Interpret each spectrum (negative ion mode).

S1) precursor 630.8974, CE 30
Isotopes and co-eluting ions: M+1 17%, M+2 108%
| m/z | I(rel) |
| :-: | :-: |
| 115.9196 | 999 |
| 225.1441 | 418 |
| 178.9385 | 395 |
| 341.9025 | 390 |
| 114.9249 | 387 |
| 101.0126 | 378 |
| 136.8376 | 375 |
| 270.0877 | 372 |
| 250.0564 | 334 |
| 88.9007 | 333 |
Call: Reads as inorganic or metal-containing ion. Estimated probability 0.65. Eluted at 7.1 min.

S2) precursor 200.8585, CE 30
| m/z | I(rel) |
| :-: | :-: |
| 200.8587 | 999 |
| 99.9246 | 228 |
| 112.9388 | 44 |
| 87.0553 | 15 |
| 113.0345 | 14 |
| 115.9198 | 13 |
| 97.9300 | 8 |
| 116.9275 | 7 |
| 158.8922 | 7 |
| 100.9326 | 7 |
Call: Reads as inorganic or metal-containing ion. Estimated probability 0.80. Eluted at 7.1 min.

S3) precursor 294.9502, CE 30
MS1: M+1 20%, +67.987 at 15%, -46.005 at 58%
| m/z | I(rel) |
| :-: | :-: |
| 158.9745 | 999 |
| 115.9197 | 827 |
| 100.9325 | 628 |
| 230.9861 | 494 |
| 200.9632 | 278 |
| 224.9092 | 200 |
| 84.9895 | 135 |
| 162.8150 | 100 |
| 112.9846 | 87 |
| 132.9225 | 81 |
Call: Reads as inorganic or metal-containing ion. Estimated probability 0.80. Eluted at 7.1 min.

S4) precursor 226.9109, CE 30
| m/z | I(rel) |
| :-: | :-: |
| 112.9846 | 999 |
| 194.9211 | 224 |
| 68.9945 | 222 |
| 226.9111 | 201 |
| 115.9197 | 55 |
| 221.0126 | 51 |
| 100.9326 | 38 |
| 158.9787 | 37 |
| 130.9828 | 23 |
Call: Reads as inorganic or metal-containing ion. Estimated probability 0.80. The spectrum may be mixed. Eluted at 7.1 min.

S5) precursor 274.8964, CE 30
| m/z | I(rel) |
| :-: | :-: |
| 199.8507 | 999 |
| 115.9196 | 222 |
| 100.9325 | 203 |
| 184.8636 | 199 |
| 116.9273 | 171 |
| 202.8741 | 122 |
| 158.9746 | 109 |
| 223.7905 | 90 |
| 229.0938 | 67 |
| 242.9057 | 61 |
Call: Reads as inorganic or metal-containing ion. Estimated probability 0.80. Eluted at 7.1 min.

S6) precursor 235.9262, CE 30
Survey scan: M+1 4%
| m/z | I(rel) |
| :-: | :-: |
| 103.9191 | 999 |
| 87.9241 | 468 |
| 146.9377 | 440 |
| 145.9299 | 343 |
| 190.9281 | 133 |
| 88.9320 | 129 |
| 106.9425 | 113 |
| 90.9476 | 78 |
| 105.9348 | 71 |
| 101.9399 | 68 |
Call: Reads as inorganic or metal-containing ion. Estimated probability 0.80. Eluted at 7.1 min.

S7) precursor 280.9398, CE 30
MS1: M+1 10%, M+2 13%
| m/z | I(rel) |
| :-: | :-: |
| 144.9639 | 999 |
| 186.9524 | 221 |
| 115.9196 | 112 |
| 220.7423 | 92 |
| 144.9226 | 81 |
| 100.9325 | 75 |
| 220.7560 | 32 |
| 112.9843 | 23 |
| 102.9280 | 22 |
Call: Reads as inorganic or metal-containing ion. Estimated probability 0.80. Eluted at 7.1 min.

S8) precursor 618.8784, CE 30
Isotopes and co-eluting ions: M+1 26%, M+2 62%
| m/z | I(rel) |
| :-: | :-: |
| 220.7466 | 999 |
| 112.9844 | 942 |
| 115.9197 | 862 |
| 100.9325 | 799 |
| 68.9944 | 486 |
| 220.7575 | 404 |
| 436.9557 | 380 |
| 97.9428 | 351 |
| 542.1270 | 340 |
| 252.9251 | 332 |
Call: Reads as inorganic or metal-containing ion. Estimated probability 0.80. Eluted at 7.1 min.

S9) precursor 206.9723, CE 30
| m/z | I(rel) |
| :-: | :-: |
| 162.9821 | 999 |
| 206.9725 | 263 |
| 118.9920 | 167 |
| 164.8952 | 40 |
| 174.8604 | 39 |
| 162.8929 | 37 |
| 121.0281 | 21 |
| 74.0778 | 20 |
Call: Reads as inorganic or metal-containing ion. Estimated probability 0.80. Eluted at 7.1 min.

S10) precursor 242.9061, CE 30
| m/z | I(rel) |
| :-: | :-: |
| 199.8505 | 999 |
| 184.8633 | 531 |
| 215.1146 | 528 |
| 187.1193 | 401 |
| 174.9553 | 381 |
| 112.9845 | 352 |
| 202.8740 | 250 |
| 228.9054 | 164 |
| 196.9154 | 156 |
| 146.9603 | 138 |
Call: Reads as inorganic or metal-containing ion. Estimated probability 0.80. The spectrum may be mixed. Eluted at 7.1 min.

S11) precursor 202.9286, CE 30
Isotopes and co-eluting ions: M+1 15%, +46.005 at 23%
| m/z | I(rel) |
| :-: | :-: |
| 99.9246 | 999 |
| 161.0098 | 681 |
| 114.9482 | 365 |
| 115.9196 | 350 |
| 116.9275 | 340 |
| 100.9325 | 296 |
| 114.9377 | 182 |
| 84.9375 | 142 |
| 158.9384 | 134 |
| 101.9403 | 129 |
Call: Reads as inorganic or metal-containing ion. Estimated probability 0.80. Eluted at 7.1 min.

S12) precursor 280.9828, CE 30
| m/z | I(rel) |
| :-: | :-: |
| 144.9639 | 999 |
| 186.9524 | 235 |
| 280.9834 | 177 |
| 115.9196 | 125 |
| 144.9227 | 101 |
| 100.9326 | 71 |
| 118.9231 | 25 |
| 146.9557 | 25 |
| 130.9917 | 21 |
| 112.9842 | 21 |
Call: Reads as inorganic or metal-containing ion. Estimated probability 0.80. The spectrum may be mixed. Eluted at 7.1 min.

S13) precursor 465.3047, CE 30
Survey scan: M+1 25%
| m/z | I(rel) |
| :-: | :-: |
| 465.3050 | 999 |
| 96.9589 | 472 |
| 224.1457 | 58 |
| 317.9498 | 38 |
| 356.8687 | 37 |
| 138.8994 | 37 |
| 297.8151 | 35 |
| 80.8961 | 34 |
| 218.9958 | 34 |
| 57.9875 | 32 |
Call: [M-H]- of C27H46O4S; best candidate, uncertain: cholesterol sulfate, CC(C)CCCC(C)C1CCC2C3CC=C4CC(OS(=O)(=O)O)CCC4(C)C3CCC12C. Eluted at 7.1 min.

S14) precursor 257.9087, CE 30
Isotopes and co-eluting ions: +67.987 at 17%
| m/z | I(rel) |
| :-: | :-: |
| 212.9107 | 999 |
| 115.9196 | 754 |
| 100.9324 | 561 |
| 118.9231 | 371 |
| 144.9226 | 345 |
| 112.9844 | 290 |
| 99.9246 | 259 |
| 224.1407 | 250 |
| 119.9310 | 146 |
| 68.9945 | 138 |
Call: Reads as inorganic or metal-containing ion. Estimated probability 0.80. Eluted at 7.1 min.

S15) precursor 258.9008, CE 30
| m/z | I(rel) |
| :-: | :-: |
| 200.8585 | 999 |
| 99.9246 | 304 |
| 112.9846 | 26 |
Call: Reads as inorganic or metal-containing ion. Estimated probability 0.80. Eluted at 7.2 min.

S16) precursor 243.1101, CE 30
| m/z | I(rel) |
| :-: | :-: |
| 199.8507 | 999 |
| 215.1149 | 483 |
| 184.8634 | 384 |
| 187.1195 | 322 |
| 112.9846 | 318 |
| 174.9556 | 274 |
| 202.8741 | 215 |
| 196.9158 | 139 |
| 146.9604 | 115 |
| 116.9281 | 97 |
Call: Mass differences fit CO to 215.1149. No formula scored well. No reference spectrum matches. The spectrum may be mixed. Eluted at 7.2 min.

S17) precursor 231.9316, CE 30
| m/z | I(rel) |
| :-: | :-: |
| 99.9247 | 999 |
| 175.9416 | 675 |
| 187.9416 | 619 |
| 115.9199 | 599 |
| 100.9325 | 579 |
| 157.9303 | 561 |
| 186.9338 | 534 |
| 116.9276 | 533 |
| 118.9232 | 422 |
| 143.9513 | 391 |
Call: Reads as inorganic or metal-containing ion. Estimated probability 0.80. Eluted at 7.2 min.

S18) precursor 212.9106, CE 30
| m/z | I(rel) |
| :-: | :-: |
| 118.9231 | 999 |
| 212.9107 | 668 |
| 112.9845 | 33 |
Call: Reads as inorganic or metal-containing ion. Estimated probability 0.80. Eluted at 7.2 min.

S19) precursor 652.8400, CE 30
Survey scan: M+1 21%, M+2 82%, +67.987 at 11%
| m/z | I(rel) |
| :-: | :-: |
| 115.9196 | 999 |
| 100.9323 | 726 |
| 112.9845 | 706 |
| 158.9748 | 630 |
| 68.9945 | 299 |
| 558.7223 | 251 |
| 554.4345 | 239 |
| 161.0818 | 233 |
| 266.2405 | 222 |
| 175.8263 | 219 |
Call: Reads as inorganic or metal-containing ion. Estimated probability 0.65. Eluted at 7.2 min.

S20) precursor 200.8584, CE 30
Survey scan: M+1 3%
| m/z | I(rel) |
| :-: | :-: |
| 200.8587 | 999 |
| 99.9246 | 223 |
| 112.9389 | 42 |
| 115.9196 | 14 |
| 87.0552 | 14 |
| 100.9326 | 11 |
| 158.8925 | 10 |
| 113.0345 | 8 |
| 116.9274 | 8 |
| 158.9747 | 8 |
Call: Reads as inorganic or metal-containing ion. Estimated probability 0.80. Eluted at 7.2 min.

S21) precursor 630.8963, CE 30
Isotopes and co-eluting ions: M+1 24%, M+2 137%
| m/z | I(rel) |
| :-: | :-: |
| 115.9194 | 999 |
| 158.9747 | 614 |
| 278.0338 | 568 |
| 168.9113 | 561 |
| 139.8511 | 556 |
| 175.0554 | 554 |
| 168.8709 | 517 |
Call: Reads as inorganic or metal-containing ion. Estimated probability 0.65. Eluted at 7.2 min.

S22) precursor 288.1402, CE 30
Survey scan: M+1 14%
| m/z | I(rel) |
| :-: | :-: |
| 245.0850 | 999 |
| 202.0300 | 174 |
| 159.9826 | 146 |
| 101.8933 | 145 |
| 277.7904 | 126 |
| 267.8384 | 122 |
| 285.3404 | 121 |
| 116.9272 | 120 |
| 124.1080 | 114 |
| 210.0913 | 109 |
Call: Tentative formulas, best first: C20H18NO- 0.37. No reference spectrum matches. Eluted at 7.2 min.

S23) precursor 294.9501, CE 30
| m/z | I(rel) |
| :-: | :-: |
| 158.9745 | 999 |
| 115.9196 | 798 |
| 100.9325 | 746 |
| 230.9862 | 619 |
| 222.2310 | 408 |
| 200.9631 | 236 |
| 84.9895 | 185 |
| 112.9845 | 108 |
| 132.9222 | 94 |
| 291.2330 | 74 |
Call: Reads as inorganic or metal-containing ion. Estimated probability 0.80. Eluted at 7.2 min.

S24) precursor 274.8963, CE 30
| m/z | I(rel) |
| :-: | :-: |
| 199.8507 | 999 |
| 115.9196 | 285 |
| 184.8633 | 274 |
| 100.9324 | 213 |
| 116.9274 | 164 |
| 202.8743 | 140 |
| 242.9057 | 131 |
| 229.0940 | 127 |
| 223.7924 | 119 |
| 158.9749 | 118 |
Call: Reads as inorganic or metal-containing ion. Estimated probability 0.80. Eluted at 7.2 min.

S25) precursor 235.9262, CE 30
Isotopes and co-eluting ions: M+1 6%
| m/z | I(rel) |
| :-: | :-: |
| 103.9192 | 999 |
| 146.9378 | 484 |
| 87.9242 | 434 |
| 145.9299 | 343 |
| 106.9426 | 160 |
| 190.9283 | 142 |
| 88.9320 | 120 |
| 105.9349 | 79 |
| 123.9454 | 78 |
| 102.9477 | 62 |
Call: Reads as inorganic or metal-containing ion. Estimated probability 0.80. Eluted at 7.2 min.

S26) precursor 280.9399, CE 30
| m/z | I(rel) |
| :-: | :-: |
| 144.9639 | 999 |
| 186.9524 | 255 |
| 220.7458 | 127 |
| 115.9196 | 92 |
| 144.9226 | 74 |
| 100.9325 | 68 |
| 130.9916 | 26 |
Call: Reads as inorganic or metal-containing ion. Estimated probability 0.80. Eluted at 7.2 min.

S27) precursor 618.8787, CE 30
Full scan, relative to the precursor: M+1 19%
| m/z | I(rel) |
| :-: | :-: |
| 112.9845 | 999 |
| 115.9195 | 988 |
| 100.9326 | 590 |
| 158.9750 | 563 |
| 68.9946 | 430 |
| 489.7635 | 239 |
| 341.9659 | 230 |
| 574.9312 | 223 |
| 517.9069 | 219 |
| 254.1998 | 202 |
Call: Reads as inorganic or metal-containing ion. Estimated probability 0.80. Eluted at 7.2 min.

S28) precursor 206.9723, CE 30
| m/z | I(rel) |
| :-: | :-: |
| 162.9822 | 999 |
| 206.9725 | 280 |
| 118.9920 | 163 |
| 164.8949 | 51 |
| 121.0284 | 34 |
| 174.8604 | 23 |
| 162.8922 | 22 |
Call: Reads as inorganic or metal-containing ion. This scan alone may not settle the call. Estimated probability 0.78. Eluted at 7.2 min.

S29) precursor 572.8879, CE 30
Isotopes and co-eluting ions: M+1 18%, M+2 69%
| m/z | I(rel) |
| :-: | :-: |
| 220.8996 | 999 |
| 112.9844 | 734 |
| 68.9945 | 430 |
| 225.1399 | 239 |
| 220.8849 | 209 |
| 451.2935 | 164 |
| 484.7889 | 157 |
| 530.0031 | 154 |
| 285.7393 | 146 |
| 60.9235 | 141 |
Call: Reads as inorganic or metal-containing ion. Estimated probability 0.65. Eluted at 7.2 min.

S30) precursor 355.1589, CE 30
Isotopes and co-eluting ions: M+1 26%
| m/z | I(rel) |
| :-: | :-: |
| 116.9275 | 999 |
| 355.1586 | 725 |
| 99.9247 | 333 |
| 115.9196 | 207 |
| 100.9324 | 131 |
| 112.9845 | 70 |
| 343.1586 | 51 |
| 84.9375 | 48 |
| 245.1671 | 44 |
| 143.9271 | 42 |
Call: Reads as iron adduct ion (FeC17H31O4-). Estimated probability 0.54. Eluted at 7.2 min.

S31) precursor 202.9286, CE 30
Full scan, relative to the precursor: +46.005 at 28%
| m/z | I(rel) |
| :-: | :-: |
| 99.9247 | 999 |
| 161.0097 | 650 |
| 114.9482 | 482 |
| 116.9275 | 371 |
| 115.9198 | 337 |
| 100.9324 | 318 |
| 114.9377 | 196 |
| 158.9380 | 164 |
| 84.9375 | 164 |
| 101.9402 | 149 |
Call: Reads as inorganic or metal-containing ion. Estimated probability 0.80. Eluted at 7.2 min.

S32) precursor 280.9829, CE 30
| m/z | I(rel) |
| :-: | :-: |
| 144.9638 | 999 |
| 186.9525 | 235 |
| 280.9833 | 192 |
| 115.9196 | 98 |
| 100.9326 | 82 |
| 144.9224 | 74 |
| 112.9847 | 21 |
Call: Reads as inorganic or metal-containing ion. Estimated probability 0.80. The spectrum may be mixed. Eluted at 7.2 min.

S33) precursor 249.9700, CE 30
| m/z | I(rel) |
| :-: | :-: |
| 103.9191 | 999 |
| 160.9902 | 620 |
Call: Reads as inorganic or metal-containing ion. This scan alone may not settle the call. Estimated probability 0.78. The spectrum may be mixed. Eluted at 7.2 min.

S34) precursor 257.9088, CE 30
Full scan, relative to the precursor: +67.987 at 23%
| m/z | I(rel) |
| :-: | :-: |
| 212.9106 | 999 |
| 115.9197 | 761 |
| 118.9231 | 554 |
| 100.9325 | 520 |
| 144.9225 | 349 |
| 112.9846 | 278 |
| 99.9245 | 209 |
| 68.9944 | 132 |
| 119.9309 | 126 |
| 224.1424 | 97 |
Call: Reads as inorganic or metal-containing ion. Estimated probability 0.80. Eluted at 7.2 min.

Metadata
MS platform: Thermo Q Exactive HF-X Orbitrap
Preparation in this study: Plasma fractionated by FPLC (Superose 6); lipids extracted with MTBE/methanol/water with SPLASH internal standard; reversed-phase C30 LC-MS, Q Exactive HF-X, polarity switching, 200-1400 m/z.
This injection: method: reversed phase C30, polarity switching; run type: pooled QC; material: Blood (plasma); sec fraction: QC Pool; sample source: Plasma VLDL Fraction
Study: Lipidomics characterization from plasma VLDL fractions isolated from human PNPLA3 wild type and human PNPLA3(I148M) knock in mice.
